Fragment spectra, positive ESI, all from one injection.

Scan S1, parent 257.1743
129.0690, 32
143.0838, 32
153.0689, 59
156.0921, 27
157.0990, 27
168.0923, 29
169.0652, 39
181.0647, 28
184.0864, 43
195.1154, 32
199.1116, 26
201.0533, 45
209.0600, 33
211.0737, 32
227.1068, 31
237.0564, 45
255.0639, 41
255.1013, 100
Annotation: Formula: undetermined. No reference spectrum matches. Retention time: 337 s.

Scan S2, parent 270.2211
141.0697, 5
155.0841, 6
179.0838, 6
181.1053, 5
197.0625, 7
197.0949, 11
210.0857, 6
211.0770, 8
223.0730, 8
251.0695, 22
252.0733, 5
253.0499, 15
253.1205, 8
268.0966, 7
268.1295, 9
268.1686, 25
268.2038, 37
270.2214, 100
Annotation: Low-mass fragments fit 141.0697 C11H9+. Formula: undetermined. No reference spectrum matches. Retention time: 327 s.

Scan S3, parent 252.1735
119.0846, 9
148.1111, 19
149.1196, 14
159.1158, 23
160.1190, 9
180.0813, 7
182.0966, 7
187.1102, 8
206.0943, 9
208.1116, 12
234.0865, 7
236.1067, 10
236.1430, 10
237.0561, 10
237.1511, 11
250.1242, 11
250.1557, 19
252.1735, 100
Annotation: Low-mass fragments fit 148.1111 C10H14N+, 119.0846 C9H11+. Formula: undetermined. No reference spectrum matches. Retention time: 300 s.

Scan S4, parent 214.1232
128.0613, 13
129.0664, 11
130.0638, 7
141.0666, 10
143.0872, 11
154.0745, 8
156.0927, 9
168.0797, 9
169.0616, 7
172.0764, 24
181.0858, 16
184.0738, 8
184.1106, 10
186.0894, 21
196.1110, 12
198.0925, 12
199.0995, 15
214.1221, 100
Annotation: Losses from the precursor: C3H6 to 172.0764. Formula: undetermined. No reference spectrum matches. Retention time: 313 s.

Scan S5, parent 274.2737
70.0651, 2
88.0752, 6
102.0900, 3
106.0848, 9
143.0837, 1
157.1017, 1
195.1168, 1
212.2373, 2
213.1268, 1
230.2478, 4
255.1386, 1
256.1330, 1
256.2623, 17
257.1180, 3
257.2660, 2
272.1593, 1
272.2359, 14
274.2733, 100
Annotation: Losses from the precursor: H2O to 256.2623. Main product ions: 256.2623 C16H34NO+, 230.2478 C14H32NO+, 212.2373 C14H30N+, 88.0752 C4H10NO+, 70.0651 C4H8N+. C16H36NO2+; most likely C16H35NO2 as [M+H]+. No structure assigned. Retention time: 345 s.

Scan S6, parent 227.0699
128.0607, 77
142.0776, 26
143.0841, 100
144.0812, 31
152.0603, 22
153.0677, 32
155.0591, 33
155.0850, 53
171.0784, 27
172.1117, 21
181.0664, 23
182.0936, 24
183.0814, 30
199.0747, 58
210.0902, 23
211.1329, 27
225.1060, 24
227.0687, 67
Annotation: Losses from the precursor: CO to 199.0747. Assigned ions: 199.0747 C13H11O2+, 183.0814 C13H11O+, 155.0850 C12H11+. The ion is C14H11O3+. Retention time: 299 s.

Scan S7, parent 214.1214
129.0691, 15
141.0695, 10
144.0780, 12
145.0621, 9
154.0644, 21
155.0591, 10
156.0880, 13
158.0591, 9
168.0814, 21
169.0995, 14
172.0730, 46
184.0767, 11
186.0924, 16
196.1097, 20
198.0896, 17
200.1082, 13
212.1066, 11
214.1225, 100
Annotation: Losses from the precursor: H2O to 196.1097, CH3NO to 169.0995, C4H8 to 158.0591. Low-mass fragments fit 141.0695 C11H9+, 129.0691 C10H9+. Formula: undetermined. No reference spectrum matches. Retention time: 336 s.

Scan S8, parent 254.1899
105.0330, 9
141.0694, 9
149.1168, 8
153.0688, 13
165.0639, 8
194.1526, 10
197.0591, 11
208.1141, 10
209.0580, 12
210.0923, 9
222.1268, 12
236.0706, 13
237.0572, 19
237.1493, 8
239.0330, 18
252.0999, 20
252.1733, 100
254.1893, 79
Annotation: Fragments: 153.0688 C12H9+, 141.0694 C11H9+. Tentative composition C18H24N+. Retention time: 302 s.

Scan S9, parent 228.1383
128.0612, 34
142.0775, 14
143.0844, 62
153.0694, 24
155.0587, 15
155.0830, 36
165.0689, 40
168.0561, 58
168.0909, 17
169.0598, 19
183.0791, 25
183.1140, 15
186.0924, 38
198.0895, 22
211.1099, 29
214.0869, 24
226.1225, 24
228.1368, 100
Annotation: Losses from the precursor: C2H7N to 183.0791. Ranked ion formulas (unconfirmed): C15H18NO+ (45% of fragment height). The first would be C15H17NO as [M+H]+. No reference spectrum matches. Retention time: 341 s.

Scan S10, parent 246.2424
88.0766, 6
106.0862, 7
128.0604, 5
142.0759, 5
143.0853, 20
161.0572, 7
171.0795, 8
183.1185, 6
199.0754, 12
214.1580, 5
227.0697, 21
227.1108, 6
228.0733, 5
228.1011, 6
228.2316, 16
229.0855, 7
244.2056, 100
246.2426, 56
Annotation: Losses from the precursor: H2O to 228.2316. The ion is C14H32NO2+. A better scan would help confirm this. Some main peaks are unassigned, so the spectrum may be mixed. Retention time: 303 s.

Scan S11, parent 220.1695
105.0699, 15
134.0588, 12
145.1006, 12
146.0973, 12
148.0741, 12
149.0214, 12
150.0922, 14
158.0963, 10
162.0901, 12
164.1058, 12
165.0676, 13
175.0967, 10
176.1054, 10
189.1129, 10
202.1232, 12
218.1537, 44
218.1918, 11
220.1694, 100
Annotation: Losses from the precursor: C4H8 to 164.1058. Peaks explained: 164.1058 C10H14NO+, 158.0963 C11H12N+, 150.0922 C9H12NO+, 145.1006 C11H13+, 105.0699 C8H9+. C14H22NO+; most likely C14H21NO as [M+H]+. No structure assigned. Retention time: 344 s.

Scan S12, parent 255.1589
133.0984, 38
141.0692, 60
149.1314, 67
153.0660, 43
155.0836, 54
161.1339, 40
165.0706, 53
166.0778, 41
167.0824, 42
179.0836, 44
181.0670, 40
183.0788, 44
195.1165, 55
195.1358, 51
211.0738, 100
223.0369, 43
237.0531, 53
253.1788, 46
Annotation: The ion is C14H23O4+. A better scan would help confirm this. Some main peaks are unassigned, so the spectrum may be mixed. Retention time: 332 s.

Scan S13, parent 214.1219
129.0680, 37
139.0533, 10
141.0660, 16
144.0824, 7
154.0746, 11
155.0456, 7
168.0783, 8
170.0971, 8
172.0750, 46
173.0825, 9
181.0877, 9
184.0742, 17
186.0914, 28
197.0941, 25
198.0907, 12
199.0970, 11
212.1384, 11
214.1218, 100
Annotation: Losses from the precursor: NH3 to 197.0941, C2H4 to 186.0914, C3H6 to 172.0750. Low-mass fragments fit 170.0971 C12H12N+. Formula: undetermined. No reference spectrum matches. Retention time: 320 s.

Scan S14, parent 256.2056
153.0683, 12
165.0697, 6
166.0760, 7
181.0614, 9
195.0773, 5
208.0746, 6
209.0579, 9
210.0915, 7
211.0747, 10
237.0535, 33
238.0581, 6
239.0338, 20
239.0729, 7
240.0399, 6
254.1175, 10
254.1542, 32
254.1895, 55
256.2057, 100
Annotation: Formula: undetermined. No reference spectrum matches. Retention time: 308 s.

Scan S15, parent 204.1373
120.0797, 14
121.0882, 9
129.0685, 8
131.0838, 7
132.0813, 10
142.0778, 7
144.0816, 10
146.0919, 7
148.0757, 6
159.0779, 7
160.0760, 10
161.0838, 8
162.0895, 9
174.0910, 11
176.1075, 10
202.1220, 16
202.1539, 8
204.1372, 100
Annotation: Losses from the precursor: C3H6 to 162.0895. Tentative composition C13H18NO+. This spectrum alone may not be enough to confirm it. Retention time: 297 s.

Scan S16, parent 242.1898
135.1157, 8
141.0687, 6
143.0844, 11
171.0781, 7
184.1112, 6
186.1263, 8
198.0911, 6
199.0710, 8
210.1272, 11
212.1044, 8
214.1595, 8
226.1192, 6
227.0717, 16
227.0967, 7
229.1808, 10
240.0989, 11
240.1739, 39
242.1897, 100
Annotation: Losses from the precursor: C2H4 to 214.1595, C4H8 to 186.1263. Assigned ions: 214.1595 C15H20N+, 184.1112 C13H14N+, 143.0844 C11H11+, 135.1157 C10H15+. Tentative composition C17H24N+. Retention time: 303 s.

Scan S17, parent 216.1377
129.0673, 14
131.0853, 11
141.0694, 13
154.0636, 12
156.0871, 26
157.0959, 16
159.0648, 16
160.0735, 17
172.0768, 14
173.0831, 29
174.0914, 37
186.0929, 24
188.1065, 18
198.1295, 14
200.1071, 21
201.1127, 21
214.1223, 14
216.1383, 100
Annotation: Losses from the precursor: C2H4 to 188.1065, C3H6 to 174.0914. Fragment formulas: 200.1071 C13H14NO+, 174.0914 C11H12NO+. The ion is C14H18NO+. Retention time: 346 s.

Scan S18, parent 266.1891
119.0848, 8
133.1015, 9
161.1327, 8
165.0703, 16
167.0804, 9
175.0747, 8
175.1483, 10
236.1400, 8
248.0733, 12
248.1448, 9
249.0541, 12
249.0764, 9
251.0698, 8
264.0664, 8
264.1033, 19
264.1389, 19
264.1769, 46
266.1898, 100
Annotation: Low-mass fragments fit 161.1327 C12H17+, 133.1015 C10H13+, 119.0848 C9H11+. Formula: undetermined. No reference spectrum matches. Retention time: 312 s.

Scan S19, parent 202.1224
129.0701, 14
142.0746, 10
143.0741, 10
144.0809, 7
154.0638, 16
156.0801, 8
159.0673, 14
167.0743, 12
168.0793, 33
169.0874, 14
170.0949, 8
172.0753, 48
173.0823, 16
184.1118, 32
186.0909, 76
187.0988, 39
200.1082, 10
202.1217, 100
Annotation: Losses from the precursor: H2O to 184.1118, CH4O to 170.0949, C2H6O to 156.0801. Main product ions: 186.0909 C12H12NO+, 184.1118 C13H14N+, 172.0753 C11H10NO+. C13H16NO+; most likely C13H15NO as [M+H]+. No structure assigned. Likely class: Quinolines and derivatives. Retention time: 319 s.

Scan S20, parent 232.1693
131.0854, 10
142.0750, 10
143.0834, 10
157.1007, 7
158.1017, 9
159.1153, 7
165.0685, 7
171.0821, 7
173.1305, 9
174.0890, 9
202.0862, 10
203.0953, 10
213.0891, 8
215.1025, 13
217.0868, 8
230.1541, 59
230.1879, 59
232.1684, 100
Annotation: Fragments: 157.1007 C12H13+, 131.0854 C10H11+. Tentative composition C15H22NO+. Retention time: 327 s.

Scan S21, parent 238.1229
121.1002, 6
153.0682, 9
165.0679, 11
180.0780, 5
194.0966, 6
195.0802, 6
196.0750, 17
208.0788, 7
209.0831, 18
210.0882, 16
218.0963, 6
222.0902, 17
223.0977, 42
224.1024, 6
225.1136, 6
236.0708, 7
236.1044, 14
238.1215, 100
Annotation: Losses from the precursor: C3H6 to 196.0750. Main product ions: 222.0902 C15H12NO+, 196.0750 C13H10NO+, 195.0802 C14H11O+, 194.0966 C14H12N+. Tentative composition C16H16NO+. Retention time: 342 s.

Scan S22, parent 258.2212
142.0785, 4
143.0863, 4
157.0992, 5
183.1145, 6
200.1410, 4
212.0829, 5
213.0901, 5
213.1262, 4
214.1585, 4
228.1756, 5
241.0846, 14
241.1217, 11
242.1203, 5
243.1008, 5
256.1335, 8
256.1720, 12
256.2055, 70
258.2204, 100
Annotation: Fragment formulas: 228.1756 C16H22N+, 214.1585 C15H20N+, 143.0863 C11H11+. Tentative composition C18H28N+. Retention time: 320 s.

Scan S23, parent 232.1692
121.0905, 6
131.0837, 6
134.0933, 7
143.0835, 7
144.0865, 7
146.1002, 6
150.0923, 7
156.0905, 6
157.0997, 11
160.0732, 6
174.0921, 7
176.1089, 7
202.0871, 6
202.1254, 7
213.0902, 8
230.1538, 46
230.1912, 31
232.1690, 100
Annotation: Tentative composition C15H22NO+. Retention time: 329 s.

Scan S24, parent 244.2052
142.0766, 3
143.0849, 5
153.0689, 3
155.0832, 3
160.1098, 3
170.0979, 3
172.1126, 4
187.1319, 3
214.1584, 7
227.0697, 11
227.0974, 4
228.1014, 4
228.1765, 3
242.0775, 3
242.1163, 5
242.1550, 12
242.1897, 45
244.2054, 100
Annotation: Low-mass fragments fit 172.1126 C12H14N+, 143.0849 C11H11+. Ranked ion formulas (unconfirmed): C17H26N+ (38% of fragment height). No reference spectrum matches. Retention time: 300 s.

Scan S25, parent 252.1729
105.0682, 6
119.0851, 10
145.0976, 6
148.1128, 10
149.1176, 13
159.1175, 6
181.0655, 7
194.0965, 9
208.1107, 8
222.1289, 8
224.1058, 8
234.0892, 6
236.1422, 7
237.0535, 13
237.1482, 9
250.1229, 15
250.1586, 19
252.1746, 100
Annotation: Low-mass fragments fit 159.1175 C12H15+, 148.1128 C10H14N+, 119.0851 C9H11+. Formula: undetermined. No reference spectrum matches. Retention time: 299 s.

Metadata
Source given for the study: food metagenome
Acquired on: maXis
Preparation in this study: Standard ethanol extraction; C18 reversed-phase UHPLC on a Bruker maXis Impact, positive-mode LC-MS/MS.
Material: black soil amendment
Extract: ethanol
Method: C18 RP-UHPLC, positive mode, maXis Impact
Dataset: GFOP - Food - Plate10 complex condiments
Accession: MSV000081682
